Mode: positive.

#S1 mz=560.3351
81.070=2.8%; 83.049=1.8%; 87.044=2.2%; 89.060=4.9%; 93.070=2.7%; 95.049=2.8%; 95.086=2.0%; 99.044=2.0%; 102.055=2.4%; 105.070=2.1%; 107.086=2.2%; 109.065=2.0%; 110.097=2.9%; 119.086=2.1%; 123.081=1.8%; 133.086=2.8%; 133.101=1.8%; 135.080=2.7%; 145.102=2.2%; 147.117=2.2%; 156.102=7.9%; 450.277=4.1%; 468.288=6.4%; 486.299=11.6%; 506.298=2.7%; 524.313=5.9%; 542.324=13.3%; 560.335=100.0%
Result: Ranked ion formulas (unconfirmed): C28H51NO8P+ 0.88. Top candidate: [M+H]+ of C28H50NO8P. If C28H51NO8P+: fragments: 542.324 C28H49NO7P+, 524.313 C28H47NO6P+, 486.299 C25H45NO6P+, 468.288 C25H43NO5P+, 450.277 C25H41NO4P+, 156.102 C8H14NO2+, 147.117 C11H15+, 145.102 C11H13+, 135.080 C9H11O+, 133.101 C10H13+, 123.081 C8H11O+, 119.086 C9H11+, 110.097 C7H12N+, 109.065 C7H9O+, 107.086 C8H11+, 105.070 C8H9+, 102.055 C4H8NO2+, 99.044 C5H7O2+, 95.086 C7H11+, 95.049 C6H7O+, 93.070 C7H9+, 87.044 C4H7O2+, 83.049 C5H7O+, 81.070 C6H9+. Mass differences fit H2O to 542.324. RT = 7.3 min

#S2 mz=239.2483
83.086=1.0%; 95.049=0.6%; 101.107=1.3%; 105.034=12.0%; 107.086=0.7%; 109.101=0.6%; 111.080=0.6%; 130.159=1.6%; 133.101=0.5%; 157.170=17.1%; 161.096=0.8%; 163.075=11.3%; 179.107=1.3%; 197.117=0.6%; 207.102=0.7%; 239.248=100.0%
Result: Tentative composition C15H31N2+. This spectrum alone may not be enough to confirm it. RT = 7.4 min

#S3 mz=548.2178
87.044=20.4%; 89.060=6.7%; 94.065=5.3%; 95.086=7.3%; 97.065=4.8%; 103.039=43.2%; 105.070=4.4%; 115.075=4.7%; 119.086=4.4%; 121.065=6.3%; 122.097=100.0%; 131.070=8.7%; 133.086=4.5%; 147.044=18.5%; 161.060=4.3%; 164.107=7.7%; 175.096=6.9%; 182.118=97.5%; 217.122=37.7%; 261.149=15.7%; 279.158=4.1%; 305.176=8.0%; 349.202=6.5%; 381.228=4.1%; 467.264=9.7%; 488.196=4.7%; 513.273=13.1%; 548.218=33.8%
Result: Ranked ion formulas (unconfirmed): C24H40NO9P2+ 0.45; C33H30N3O5+ 0.24; C20H38NO16+ 0.24. Low-mass fragments fit 164.107 C10H14NO+, 131.070 C6H11O3+, 122.097 C8H12N+, 121.065 C8H9O+, 103.039 C4H7O3+, 95.086 C7H11+, 94.065 C6H8N+, 89.060 C4H9O2+, 87.044 C4H7O2+. RT = 7.4 min

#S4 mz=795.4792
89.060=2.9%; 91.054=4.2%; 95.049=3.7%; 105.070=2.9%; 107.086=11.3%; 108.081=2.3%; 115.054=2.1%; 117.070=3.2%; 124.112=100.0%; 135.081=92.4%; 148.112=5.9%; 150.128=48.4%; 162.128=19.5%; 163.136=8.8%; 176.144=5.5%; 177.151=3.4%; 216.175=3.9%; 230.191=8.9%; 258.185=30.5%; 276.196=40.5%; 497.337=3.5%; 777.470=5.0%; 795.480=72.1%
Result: Low-mass fragments fit 162.128 C11H16N+, 150.128 C10H16N+, 148.112 C10H14N+, 135.081 C9H11O+, 124.112 C8H14N+, 107.086 C8H11+. RT = 7.4 min

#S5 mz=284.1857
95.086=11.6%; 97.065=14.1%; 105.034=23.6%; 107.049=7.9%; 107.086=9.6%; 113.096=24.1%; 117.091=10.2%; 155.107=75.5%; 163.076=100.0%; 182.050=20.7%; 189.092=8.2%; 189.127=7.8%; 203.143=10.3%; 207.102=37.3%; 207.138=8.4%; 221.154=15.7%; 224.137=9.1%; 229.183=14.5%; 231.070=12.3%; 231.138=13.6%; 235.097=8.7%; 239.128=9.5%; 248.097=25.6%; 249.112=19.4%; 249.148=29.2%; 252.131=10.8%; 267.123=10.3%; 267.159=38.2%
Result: C15H26NO4+; most likely C15H22O4 as [M+NH4]+. No structure assigned. (p = 0.92). RT = 7.5 min.
Annotated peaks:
95.086 = C7H11+
97.065 = C6H9O+
105.034 = C7H5O+
107.049 = C7H7O+
107.086 = C8H11+
113.096 = C7H13O+
117.091 = C6H13O2+
155.107 = C9H15O2+
189.092 = C12H13O2+
189.127 = C13H17O+
203.143 = C14H19O+
207.102 = C12H15O3+
207.138 = C13H19O2+
221.154 = C14H21O2+
231.138 = C15H19O2+
239.128 = C13H19O4+
249.148 = C15H21O3+
267.159 = C15H23O4+

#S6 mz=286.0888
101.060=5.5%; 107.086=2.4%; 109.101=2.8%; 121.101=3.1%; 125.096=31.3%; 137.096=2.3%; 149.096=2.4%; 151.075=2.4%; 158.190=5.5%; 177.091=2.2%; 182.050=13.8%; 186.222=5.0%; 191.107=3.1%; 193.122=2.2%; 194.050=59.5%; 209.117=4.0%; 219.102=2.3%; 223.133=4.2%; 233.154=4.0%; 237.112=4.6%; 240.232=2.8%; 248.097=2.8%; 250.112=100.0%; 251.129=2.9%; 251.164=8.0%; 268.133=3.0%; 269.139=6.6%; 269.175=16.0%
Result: Mass differences fit HCl to 250.112. Low-mass fragments fit 101.060 C5H9O2+. RT = 7.5 min

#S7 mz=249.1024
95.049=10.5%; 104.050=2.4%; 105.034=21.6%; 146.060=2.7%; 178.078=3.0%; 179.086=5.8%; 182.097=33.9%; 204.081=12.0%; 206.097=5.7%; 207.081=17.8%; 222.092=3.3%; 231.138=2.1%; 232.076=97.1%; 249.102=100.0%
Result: Tentatively 2-cyano-3,3-diphenylprop-2-enamide, N#CC(C(N)=O)=C(c1ccccc1)c1ccccc1 (C16H12N2O, [M+H]+). (p = 0.52). RT = 7.5 min.
Annotated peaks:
95.049 = C6H7O+
105.034 = C7H5O+
179.086 = C14H11+
182.097 = C13H12N+
204.081 = C15H10N+
206.097 = C15H12N+
207.081 = C15H11O+
232.076 = C16H10NO+
249.102 = C16H13N2O+ (precursor)
Possible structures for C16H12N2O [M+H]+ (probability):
0.52 2-cyano-3,3-diphenylprop-2-enamide, N#CC(C(N)=O)=C(c1ccccc1)c1ccccc1
0.03 5-imino-3,4-diphenylpyrrol-2-one, N=C1NC(=O)C(c2ccccc2)=C1c1ccccc1
0.45 none of these

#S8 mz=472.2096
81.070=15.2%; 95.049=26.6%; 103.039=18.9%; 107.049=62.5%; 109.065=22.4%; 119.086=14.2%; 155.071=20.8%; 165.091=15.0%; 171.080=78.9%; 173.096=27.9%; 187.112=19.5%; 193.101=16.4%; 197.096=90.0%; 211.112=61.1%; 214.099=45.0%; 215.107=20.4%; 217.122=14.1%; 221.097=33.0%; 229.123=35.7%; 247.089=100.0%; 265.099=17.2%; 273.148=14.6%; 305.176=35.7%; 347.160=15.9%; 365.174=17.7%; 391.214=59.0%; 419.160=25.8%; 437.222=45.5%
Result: Tentative composition C23H35ClNO7+. (p = 0.65). RT = 7.6 min.
Annotated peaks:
81.070 = C6H9+
95.049 = C6H7O+
103.039 = C4H7O3+
107.049 = C7H7O+
109.065 = C7H9O+
119.086 = C9H11+
155.071 = C8H11O3+
165.091 = C10H13O2+
171.080 = C12H11O+
173.096 = C12H13O+
187.112 = C13H15O+
193.101 = C15H13+
197.096 = C14H13O+
211.112 = C15H15O+
214.099 = C11H17ClNO+
215.107 = C14H15O2+
217.122 = C14H17O2+
221.097 = C16H13O+
229.123 = C15H17O2+
247.089 = C15H16ClO+
265.099 = C15H18ClO2+
273.148 = C17H21O3+
305.176 = C18H25O4+

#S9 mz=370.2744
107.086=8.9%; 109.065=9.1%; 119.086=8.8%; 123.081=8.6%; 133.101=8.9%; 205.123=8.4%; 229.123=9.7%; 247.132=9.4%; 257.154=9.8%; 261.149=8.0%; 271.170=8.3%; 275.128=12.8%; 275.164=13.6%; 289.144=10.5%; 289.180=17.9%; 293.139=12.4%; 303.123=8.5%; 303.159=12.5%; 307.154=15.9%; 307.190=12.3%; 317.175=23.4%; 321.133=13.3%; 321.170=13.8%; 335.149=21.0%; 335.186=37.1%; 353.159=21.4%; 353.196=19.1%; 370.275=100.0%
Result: Low-mass fragments fit 133.101 C10H13+, 123.081 C8H11O+, 119.086 C9H11+, 109.065 C7H9O+, 107.086 C8H11+. RT = 7.6 min

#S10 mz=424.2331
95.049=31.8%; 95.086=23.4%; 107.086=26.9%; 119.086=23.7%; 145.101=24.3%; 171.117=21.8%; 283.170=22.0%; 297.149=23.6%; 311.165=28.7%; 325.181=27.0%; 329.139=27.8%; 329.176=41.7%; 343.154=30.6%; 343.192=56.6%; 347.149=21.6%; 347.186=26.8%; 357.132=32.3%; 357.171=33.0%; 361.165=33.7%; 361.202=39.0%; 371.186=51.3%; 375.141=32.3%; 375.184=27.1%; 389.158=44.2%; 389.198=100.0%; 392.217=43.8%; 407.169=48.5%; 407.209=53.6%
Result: C22H34NO7+; most likely C22H30O7 as [M+NH4]+. No structure assigned. (p = 0.97). RT = 7.6 min.
Annotated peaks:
95.049 = C6H7O+
95.086 = C7H11+
107.086 = C8H11+
119.086 = C9H11+
145.101 = C11H13+
171.117 = C13H15+
283.170 = C19H23O2+
297.149 = C19H21O3+
311.165 = C20H23O3+
325.181 = C21H25O3+
329.139 = C19H21O5+
329.176 = C20H25O4+
343.154 = C20H23O5+
343.192 = C21H27O4+
347.149 = C19H23O6+
347.186 = C20H27O5+
357.171 = C21H25O5+
361.165 = C20H25O6+
371.186 = C22H27O5+

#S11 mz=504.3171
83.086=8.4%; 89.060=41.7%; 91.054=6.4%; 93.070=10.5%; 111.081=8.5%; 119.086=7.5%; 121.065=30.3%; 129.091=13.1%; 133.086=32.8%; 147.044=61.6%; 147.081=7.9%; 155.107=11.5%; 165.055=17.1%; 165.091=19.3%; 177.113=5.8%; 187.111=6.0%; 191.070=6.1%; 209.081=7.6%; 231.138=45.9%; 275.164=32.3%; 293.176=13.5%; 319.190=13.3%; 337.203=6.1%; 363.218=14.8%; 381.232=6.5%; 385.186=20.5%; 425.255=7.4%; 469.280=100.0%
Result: C25H46NO9+; most likely C25H42O9 as [M+NH4]+. No structure assigned. (p = 0.78). RT = 7.6 min.
Annotated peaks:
83.086 = C6H11+
89.060 = C4H9O2+
91.054 = C7H7+
93.070 = C7H9+
111.081 = C7H11O+
119.086 = C9H11+
121.065 = C8H9O+
129.091 = C7H13O2+
133.086 = C6H13O3+
147.044 = C9H7O2+
147.081 = C10H11O+
155.107 = C9H15O2+
165.055 = C9H9O3+
165.091 = C10H13O2+
177.113 = C8H17O4+
187.111 = C13H15O+
191.070 = C11H11O3+
209.081 = C11H13O4+
231.138 = C15H19O2+
275.164 = C17H23O3+
425.255 = C23H37O7+
469.280 = C25H41O8+

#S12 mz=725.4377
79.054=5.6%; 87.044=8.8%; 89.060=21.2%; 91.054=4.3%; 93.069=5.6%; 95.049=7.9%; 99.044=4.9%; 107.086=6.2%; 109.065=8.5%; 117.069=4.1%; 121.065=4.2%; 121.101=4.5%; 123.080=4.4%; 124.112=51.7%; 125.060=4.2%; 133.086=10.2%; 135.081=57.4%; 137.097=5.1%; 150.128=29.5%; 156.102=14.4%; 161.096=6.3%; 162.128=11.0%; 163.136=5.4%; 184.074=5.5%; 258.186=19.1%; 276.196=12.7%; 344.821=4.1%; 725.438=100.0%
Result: Ranked ion formulas (unconfirmed): C41H61N2O9+ 0.33. Low-mass fragments fit 162.128 C11H16N+, 156.102 C8H14NO2+, 150.128 C10H16N+, 135.081 C9H11O+, 133.086 C6H13O3+, 125.060 C7H9O2+, 124.112 C8H14N+, 123.080 C8H11O+, 121.101 C9H13+, 121.065 C8H9O+, 109.065 C7H9O+, 107.086 C8H11+, 99.044 C5H7O2+, 95.049 C6H7O+, 93.069 C7H9+, 91.054 C7H7+, 89.060 C4H9O2+, 87.044 C4H7O2+, 79.054 C6H7+. RT = 7.6 min

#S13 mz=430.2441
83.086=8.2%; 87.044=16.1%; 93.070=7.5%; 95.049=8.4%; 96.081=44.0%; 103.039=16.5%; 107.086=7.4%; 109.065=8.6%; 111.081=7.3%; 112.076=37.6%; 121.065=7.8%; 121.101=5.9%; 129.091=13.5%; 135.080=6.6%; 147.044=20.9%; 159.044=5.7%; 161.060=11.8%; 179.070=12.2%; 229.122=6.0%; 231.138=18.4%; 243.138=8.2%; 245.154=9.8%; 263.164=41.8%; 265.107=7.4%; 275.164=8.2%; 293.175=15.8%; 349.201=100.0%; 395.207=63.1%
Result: Tentative composition C21H36NO8+. (p = 0.72). RT = 7.6 min.
Annotated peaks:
83.086 = C6H11+
87.044 = C4H7O2+
93.070 = C7H9+
95.049 = C6H7O+
103.039 = C4H7O3+
107.086 = C8H11+
109.065 = C7H9O+
111.081 = C7H11O+
121.065 = C8H9O+
121.101 = C9H13+
129.091 = C7H13O2+
135.080 = C9H11O+
147.044 = C9H7O2+
159.044 = C10H7O2+
161.060 = C10H9O2+
179.070 = C10H11O3+
229.122 = C15H17O2+
231.138 = C15H19O2+
263.164 = C16H23O3+
293.175 = C17H25O4+
349.201 = C20H29O5+
395.207 = C21H31O7+

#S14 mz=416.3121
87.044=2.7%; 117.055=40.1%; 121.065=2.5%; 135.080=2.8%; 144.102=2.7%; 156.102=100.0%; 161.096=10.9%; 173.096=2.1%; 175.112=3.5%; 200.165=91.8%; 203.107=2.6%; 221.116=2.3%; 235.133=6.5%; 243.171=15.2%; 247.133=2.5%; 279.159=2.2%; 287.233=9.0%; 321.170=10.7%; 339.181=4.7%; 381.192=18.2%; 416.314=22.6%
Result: Ranked ion formulas (unconfirmed): C21H42N3O5+ 0.34. Low-mass fragments fit 156.102 C8H14NO2+, 117.055 C5H9O3+. RT = 7.7 min

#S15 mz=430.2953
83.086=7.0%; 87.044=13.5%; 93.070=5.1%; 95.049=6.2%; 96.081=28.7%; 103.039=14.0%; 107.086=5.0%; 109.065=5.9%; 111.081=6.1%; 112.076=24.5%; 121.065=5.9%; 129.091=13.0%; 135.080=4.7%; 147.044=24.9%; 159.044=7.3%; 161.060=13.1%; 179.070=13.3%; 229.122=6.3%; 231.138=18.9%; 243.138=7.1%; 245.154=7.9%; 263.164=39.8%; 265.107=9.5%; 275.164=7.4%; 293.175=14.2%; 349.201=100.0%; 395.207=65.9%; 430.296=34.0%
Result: The ion is C26H40NO4+. A better scan would help confirm this. (p = 0.97). RT = 7.7 min.
Annotated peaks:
83.086 = C6H11+
87.044 = C4H7O2+
93.070 = C7H9+
95.049 = C6H7O+
96.081 = C6H10N+
103.039 = C4H7O3+
107.086 = C8H11+
109.065 = C7H9O+
111.081 = C7H11O+
112.076 = C6H10NO+
121.065 = C8H9O+
129.091 = C7H13O2+
135.080 = C9H11O+
147.044 = C9H7O2+
159.044 = C10H7O2+
161.060 = C10H9O2+
179.070 = C10H11O3+
229.122 = C15H17O2+
231.138 = C15H19O2+
243.138 = C16H19O2+
245.154 = C16H21O2+
263.164 = C16H23O3+
275.164 = C17H23O3+
293.175 = C17H25O4+
430.296 = C26H40NO4+ (precursor)

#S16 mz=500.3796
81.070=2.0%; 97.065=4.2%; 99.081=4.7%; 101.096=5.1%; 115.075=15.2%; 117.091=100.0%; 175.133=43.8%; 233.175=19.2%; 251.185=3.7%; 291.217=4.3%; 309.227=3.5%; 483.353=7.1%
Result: [M+NH4]+ of C24H50O9, probably PPG (8), CC(O)COC(C)COC(C)COC(C)COC(C)COC(C)COC(C)COC(C)CO. (p = 0.76). RT = 7.7 min.
Annotated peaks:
97.065 = C6H9O+
99.081 = C6H11O+
101.096 = C6H13O+
115.075 = C6H11O2+
117.091 = C6H13O2+
175.133 = C9H19O3+
233.175 = C12H25O4+
483.353 = C24H51O9+
Possible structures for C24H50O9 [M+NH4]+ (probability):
0.76 PPG (8), CC(O)COC(C)COC(C)COC(C)COC(C)COC(C)COC(C)COC(C)CO
0.05 OCCCOCCCOCCCOCCCOCCCOCCCOCCCOCCCO
0.04 CC(O)COC(C)COC(C)COC(C)COCC(C)OCC(C)OCC(C)OCC(C)O
0.15 none of these

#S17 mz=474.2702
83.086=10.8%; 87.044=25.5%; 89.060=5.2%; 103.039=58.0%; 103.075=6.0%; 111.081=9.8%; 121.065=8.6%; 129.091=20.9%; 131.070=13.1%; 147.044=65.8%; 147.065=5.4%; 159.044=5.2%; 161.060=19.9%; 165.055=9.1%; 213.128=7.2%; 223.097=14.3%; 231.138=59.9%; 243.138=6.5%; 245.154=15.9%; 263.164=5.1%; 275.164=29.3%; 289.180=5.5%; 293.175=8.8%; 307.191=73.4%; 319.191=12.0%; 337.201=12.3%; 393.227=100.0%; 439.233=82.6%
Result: C23H40NO9+; most likely C23H36O9 as [M+NH4]+. No structure assigned. (p = 0.89). RT = 7.7 min.
Annotated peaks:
83.086 = C6H11+
87.044 = C4H7O2+
89.060 = C4H9O2+
103.039 = C4H7O3+
103.075 = C5H11O2+
111.081 = C7H11O+
121.065 = C8H9O+
129.091 = C7H13O2+
131.070 = C6H11O3+
147.044 = C9H7O2+
147.065 = C6H11O4+
159.044 = C10H7O2+
161.060 = C10H9O2+
165.055 = C9H9O3+
213.128 = C15H17O+
223.097 = C12H15O4+
231.138 = C15H19O2+
243.138 = C16H19O2+
245.154 = C16H21O2+
263.164 = C16H23O3+
293.175 = C17H25O4+
307.191 = C18H27O4+
337.201 = C19H29O5+
393.227 = C22H33O6+
439.233 = C23H35O8+

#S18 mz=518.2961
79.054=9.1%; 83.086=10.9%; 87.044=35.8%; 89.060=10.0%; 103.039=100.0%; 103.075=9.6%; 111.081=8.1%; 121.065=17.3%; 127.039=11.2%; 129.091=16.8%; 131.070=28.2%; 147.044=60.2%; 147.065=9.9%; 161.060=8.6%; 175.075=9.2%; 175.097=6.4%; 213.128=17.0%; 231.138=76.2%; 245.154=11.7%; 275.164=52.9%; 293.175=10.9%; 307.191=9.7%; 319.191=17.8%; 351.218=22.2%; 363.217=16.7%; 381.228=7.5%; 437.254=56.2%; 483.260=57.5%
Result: C25H44NO10+; most likely C25H40O10 as [M+NH4]+. No structure assigned. (p = 0.89). RT = 7.7 min.
Annotated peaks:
79.054 = C6H7+
83.086 = C6H11+
87.044 = C4H7O2+
89.060 = C4H9O2+
103.039 = C4H7O3+
103.075 = C5H11O2+
111.081 = C7H11O+
121.065 = C8H9O+
127.039 = C6H7O3+
129.091 = C7H13O2+
131.070 = C6H11O3+
147.044 = C9H7O2+
147.065 = C6H11O4+
161.060 = C10H9O2+
175.075 = C11H11O2+
175.097 = C8H15O4+
213.128 = C15H17O+
231.138 = C15H19O2+
245.154 = C16H21O2+
275.164 = C17H23O3+
293.175 = C17H25O4+
307.191 = C18H27O4+
381.228 = C21H33O6+
437.254 = C24H37O7+
483.260 = C25H39O9+

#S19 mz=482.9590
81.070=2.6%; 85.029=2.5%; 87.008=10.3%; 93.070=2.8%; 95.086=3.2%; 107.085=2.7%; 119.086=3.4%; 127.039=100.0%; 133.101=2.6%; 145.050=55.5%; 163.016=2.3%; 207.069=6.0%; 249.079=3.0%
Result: Low-mass fragments fit 145.050 C6H9O4+, 127.039 C6H7O3+, 87.008 C3H3O3+. RT = 7.8 min

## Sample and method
Source given for the study: Ocean Environmental Samples
MS platform: Q Exactive
Method: Q Exactive LC-MS
Dataset: 220420 PlumesBlooms EnvMetabOrbi
Keywords: Ocean
MassIVE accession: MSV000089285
